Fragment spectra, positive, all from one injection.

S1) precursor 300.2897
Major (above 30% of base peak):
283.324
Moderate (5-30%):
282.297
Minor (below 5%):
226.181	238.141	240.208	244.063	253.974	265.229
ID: Ion formula C18H38NO2+; adduct and structure open. A better scan would help confirm this. Much of the strong signal is not assigned to this ion. Elutes at 28.2 min.

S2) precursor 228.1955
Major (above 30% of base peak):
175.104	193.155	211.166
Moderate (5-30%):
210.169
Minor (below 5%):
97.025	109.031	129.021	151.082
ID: Tentative composition C13H26NO2+. Elutes at 28.3 min.

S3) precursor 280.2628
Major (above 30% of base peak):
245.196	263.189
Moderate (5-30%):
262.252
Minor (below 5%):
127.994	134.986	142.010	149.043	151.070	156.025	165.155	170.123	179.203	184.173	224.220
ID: Tentative composition C18H34NO+. Much of the strong signal is not assigned to this ion. Elutes at 28.3 min.

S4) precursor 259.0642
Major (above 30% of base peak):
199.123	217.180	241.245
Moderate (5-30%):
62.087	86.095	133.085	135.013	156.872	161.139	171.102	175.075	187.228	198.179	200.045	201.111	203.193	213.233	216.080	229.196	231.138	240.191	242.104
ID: By mass alone: 171.102 C9H15O3+. Elutes at 28.4 min.

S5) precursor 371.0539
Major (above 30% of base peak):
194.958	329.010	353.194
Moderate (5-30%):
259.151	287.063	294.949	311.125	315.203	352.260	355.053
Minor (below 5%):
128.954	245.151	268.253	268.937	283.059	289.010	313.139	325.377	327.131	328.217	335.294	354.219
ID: Likely metal adduct ion. A better scan would help confirm this. Elutes at 28.5 min.

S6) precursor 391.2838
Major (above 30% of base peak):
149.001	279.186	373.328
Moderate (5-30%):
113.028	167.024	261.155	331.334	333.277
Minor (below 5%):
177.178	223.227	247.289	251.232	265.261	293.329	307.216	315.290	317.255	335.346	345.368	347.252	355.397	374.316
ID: Tentative composition C24H39O4+. A better scan would help confirm this. Much of the strong signal is not assigned to this ion. Elutes at 28.5 min.

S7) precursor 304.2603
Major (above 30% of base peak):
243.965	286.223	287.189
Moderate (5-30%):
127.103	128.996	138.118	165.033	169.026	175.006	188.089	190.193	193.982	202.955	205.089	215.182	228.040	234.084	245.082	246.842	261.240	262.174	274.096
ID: Tentative composition C18H35NNaO+. This ion alone may not settle the call. Much of the strong signal is not assigned to this ion. Elutes at 28.6 min.

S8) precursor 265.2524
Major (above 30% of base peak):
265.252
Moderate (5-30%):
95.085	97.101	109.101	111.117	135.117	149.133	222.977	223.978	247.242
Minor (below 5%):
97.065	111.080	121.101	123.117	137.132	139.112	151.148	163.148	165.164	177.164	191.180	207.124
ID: Ion formula C18H33O+; adduct and structure open. Elutes at 29.1 min.
Peak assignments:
- 95.085: C7H11+ loss of C11H22O
- 97.065: C6H9O+ loss of C12H24
- 97.101: C7H13+ loss of C11H20O
- 109.101: C8H13+ loss of C10H20O
- 111.080: C7H11O+ loss of C11H22
- 111.117: C8H15+ loss of C10H18O
- 121.101: C9H13+ loss of C9H20O
- 123.117: C9H15+ loss of C9H18O
- 135.117: C10H15+ loss of C8H18O
- 137.132: C10H17+ loss of C8H16O
- 139.112: C9H15O+ loss of C9H18
- 149.133: C11H17+ loss of C7H16O
- 151.148: C11H19+ loss of C7H14O
- 163.148: C12H19+ loss of C6H14O
- 165.164: C12H21+ loss of C6H12O
- 177.164: C13H21+ loss of C5H12O
- 191.180: C14H23+ loss of C4H10O
- 247.242: C18H31+ loss of H2O
- 265.252: C18H33O+ precursor

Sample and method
Organism: Homo sapiens
Mass spectrometer: LTQ Orbitrap Velos
Preparation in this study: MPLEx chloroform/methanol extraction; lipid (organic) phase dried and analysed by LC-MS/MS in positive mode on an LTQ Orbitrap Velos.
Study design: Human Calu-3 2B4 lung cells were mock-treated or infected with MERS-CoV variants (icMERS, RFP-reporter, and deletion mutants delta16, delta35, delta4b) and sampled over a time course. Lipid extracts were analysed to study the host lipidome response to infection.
Sample: material: Calu-3 2B4 cells; method: lipidomics, positive mode; treatment: MERS-CoV expressing RFP infection; time: 24 hours
Study: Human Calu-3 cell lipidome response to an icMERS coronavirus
